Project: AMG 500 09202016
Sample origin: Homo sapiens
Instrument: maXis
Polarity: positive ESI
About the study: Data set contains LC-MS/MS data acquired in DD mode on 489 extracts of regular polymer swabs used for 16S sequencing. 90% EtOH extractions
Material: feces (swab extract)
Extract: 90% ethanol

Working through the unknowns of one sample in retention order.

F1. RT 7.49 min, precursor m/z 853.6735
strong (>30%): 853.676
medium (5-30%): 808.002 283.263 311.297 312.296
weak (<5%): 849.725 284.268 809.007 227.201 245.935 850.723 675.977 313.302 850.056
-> Ion formula C48H94NaO10+; adduct and structure open. This ion alone may not settle the call.

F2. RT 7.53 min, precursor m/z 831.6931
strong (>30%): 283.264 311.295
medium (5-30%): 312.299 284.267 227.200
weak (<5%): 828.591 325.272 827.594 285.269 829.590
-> Tentative composition C48H95O10+. This ion alone may not settle the call. Estimated probability 0.75.
Assigned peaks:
311.295: C20H39O2+
283.264: C18H35O2+
227.200: C14H27O2+

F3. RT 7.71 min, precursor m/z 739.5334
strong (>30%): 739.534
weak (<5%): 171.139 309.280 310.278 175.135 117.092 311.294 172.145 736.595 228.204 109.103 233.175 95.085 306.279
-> No annotation.

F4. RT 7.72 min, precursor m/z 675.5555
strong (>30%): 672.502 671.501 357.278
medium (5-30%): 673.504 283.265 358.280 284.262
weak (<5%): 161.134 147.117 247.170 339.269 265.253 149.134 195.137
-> Tentative composition C42H75O6+. A better scan would help confirm this. Some main peaks are unassigned, so the spectrum may be mixed.

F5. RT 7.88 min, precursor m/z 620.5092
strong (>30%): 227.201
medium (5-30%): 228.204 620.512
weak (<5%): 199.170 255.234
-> Tentatively CCCCCCCCCCCC(=O)OCCOCCOCCOCCOCCOC(=O)CCCCCCCCCCC or a related isomer (C34H66O8, [M+NH4]+). Estimated probability 0.57.
Candidates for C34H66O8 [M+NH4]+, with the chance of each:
0.57 CCCCCCCCCCCC(=O)OCCOCCOCCOCCOCCOC(=O)CCCCCCCCCCC
0.43 other
Assigned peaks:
620.512: C34H70NO8+ (precursor)
227.201: C14H27O2+

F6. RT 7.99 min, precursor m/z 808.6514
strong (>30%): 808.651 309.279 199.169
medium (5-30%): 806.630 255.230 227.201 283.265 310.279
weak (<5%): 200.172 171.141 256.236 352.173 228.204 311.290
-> Tentative composition C44H90NO11+. The call may need more than this one scan. Estimated probability 0.53.
Assigned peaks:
808.651: C44H90NO11+ (precursor)
309.279: C20H37O2+
227.201: C14H27O2+
199.169: C12H23O2+

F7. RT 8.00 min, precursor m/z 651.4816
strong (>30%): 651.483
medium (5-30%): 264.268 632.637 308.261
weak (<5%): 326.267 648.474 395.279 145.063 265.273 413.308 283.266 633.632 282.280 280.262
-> Not annotated.

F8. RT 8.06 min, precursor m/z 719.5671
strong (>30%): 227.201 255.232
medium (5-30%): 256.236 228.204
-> Tentative composition C40H79O10+. This ion alone may not settle the call. Estimated probability 0.89.
Assigned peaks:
255.232: C16H31O2+
227.201: C14H27O2+

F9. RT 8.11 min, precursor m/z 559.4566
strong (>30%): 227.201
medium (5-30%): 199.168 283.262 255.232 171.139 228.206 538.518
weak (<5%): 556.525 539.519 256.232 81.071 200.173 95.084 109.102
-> Tentatively CCCCCCCCCCCC(=O)OCCOCCOCCOCCOC(=O)CCCCCCCCCCC or a related isomer (C32H62O7, [M+H]+). A better scan would help confirm this. Estimated probability 0.62.
Candidates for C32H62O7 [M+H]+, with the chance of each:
0.62 CCCCCCCCCCCC(=O)OCCOCCOCCOCCOC(=O)CCCCCCCCCCC
0.38 other
Assigned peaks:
255.232: C16H31O2+
227.201: C14H27O2+
199.168: C12H23O2+

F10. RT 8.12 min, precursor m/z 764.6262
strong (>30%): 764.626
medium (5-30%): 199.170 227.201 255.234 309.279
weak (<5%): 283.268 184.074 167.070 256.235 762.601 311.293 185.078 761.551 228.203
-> Tentative composition C42H86NO10+. This ion alone may not settle the call. Estimated probability 0.54.
Assigned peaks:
764.626: C42H86NO10+ (precursor)
309.279: C20H37O2+
227.201: C14H27O2+
199.170: C12H23O2+
184.074: C9H12O4+•
167.070: C9H11O3+

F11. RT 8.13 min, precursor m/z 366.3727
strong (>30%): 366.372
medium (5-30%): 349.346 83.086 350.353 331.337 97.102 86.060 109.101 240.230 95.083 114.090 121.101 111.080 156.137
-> Tentatively the lipid FA 24:1 amide (C24H47NO, [M+H]+).

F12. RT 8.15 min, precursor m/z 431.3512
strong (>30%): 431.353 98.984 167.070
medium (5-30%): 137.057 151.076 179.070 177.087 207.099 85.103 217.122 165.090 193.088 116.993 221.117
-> Tentative composition C28H47O3+. A better scan would help confirm this.

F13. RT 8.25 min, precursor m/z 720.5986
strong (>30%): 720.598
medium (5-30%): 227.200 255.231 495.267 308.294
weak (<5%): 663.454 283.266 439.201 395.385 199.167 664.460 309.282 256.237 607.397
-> Tentative composition C40H82NO9+.

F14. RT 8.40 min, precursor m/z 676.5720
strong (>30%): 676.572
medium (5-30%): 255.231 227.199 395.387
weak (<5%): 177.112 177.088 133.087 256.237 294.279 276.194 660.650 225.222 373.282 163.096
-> Tentative composition C38H78NO8+.

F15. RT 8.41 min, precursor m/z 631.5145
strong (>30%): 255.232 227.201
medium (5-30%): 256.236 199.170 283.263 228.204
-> Formula candidates: C36H71O8+ 0.65. Top candidate: [M+H]+ of C36H70O8. Assuming C36H71O8+: fragments: 283.263 C18H35O2+, 255.232 C16H31O2+, 227.201 C14H27O2+.

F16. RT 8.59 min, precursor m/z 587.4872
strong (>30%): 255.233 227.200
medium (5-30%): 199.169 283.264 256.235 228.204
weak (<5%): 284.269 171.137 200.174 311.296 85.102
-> Tentative composition C34H67O7+. Estimated probability 0.90.
Assigned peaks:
283.264: C18H35O2+
227.200: C14H27O2+
199.169: C12H23O2+

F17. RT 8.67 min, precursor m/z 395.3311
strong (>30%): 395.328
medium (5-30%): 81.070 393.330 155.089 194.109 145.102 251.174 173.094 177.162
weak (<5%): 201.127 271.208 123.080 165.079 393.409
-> By mass alone: 123.080 C8H11O+, 81.070 C6H9+.

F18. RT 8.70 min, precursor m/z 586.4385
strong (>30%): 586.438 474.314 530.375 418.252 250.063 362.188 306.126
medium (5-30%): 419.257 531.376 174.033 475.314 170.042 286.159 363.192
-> Ion C36H61NO3P+, likely [M+H]+ of C36H60NO3P; structure open. Estimated probability 0.80.
Candidates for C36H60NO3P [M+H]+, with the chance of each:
0.11 CCCCN(CCCC)P(=O)(Oc1ccc(C(C)(C)C)cc1C(C)(C)C)Oc1ccc(C(C)(C)C)cc1C(C)(C)C (in silico)
0.03 CC(C)(C)c1cc(C(C)(C)C)c(OP(N)(=O)Oc2c(C(C)(C)C)cc(C(C)(C)C)cc2C(C)(C)C)c(C(C)(C)C)c1 (in silico)
0.86 other
Assigned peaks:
586.438: C36H61NO3P+ (precursor)
530.375: C32H53NO3P+ (C4H8 lost)
474.314: C28H45NO3P+
362.188: C20H29NO3P+
286.159: C21H20N+
250.063: C12H13NO3P+

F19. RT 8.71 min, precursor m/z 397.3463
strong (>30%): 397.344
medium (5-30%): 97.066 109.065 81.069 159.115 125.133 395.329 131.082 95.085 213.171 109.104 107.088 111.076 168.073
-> Tentative composition C28H45O+.

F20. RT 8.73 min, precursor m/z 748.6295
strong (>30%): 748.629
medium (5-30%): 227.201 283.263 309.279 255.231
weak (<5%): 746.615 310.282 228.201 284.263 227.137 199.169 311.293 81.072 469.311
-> Tentatively CCCCCCCCCCCCCCCCCC(=O)OCCOCCOCCOCCOCCOCCOC(=O)CCCCCCCCCCC or a related isomer (C42H82O9, [M+NH4]+). Estimated probability 0.53.
Assigned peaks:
748.629: C42H86NO9+ (precursor)
309.279: C20H37O2+
283.263: C18H35O2+
255.231: C16H31O2+
227.201: C14H27O2+

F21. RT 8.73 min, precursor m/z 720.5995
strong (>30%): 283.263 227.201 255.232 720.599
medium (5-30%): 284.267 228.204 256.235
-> Tentatively CCCCCCCCCCCCCCCC(=O)OCCOCCOCCOCCOCCOCCOC(=O)CCCCCCCCCCC or a related isomer (C40H78O9, [M+NH4]+). Estimated probability 0.55.
Assigned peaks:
720.599: C40H82NO9+ (precursor)
283.263: C18H35O2+
255.232: C16H31O2+
227.201: C14H27O2+

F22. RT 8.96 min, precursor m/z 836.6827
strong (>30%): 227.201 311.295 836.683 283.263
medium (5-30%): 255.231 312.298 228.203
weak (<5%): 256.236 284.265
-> Tentatively CCCCCCCCCCCCCCCCCC(=O)OCCOCCOCCOCCOCCOCCOCCOCCOC(=O)CCCCCCCCCCC or a related isomer (C46H90O11, [M+NH4]+). Estimated probability 0.52.
Candidates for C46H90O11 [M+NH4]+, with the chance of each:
0.52 CCCCCCCCCCCCCCCCCC(=O)OCCOCCOCCOCCOCCOCCOCCOCCOC(=O)CCCCCCCCCCC
0.48 other
Assigned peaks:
836.683: C46H94NO11+ (precursor)
311.295: C20H39O2+
283.263: C18H35O2+
255.231: C16H31O2+
227.201: C14H27O2+

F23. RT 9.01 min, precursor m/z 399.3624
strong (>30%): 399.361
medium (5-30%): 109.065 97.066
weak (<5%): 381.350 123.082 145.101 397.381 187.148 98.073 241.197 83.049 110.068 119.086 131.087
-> Ion C28H47O+, likely [M+H]+ of C28H46O; structure open. Estimated probability 0.75.
Candidates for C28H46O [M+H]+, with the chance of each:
0.22 CCC(C)CCCC(C)C1CCC2C3CCC4=CC(=O)CCC4(C)C3CCC12C
0.08 campest-4-en-3-one, CC(C)C(C)CCC(C)C1CCC2C3CCC4=CC(=O)CCC4(C)C3CCC12C
0.05 Dihydrotachysterol, CC1CCC(O)CC1=CC=C1CCCC2(C)C1CCC2C(C)C=CC(C)C(C)C
0.04 CC(C)CCCC(C)C1CCC2C3C(C)CC4=CC(=O)CCC4(C)C3CCC12C
0.04 CCC(CCCC(C)C)C1CCC2C3CCC4=CC(=O)CCC4(C)C3CCC12C
0.57 other
Assigned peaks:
399.361: C28H47O+ (precursor)
187.148: C14H19+
145.101: C11H13+
119.086: C9H11+
109.065: C7H9O+
97.066: C6H9O+
83.049: C5H7O+

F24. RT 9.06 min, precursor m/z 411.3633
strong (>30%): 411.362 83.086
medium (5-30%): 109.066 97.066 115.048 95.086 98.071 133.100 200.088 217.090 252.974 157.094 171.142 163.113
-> Tentative composition C29H47O+. A better scan would help confirm this.

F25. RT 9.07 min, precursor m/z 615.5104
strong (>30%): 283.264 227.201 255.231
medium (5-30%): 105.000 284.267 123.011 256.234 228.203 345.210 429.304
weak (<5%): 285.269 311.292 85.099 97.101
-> Formula candidates: C38H67N2O4+ 0.30.

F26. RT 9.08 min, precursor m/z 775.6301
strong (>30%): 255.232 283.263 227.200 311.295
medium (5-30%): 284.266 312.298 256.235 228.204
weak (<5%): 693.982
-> Tentative composition C44H87O10+. This ion alone may not settle the call. Estimated probability 0.87.
Assigned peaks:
311.295: C20H39O2+
283.263: C18H35O2+
255.232: C16H31O2+
227.200: C14H27O2+

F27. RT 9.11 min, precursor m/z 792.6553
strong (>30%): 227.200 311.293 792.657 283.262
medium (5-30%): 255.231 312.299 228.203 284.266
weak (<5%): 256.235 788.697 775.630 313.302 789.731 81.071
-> Tentatively CCCCCCCCCCCCCCCCCC(=O)OCCOCCOCCOCCOCCOCCOCCOC(=O)CCCCCCCCCCC or a related isomer (C44H86O10, [M+NH4]+). Likely class: Glycerolipids. Estimated probability 0.57.
Candidates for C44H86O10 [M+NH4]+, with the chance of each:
0.57 CCCCCCCCCCCCCCCCCC(=O)OCCOCCOCCOCCOCCOCCOCCOC(=O)CCCCCCCCCCC
0.43 other
Assigned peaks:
792.657: C44H90NO10+ (precursor)
311.293: C20H39O2+
255.231: C16H31O2+
227.200: C14H27O2+

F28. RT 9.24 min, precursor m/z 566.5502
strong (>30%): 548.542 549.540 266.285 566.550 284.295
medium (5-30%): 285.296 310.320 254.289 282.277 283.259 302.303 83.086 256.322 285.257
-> Ion formula C36H72NO3+; adduct and structure open. A better scan would help confirm this.

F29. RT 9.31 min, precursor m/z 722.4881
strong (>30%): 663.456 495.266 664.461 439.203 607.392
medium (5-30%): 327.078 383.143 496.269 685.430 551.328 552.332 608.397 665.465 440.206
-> Tentative composition C44H69NO5P+. Estimated probability 0.58.
Assigned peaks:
607.392: C38H56O4P+
551.328: C34H48O4P+
495.266: C30H40O4P+
439.203: C26H32O4P+
327.078: C18H16O4P+
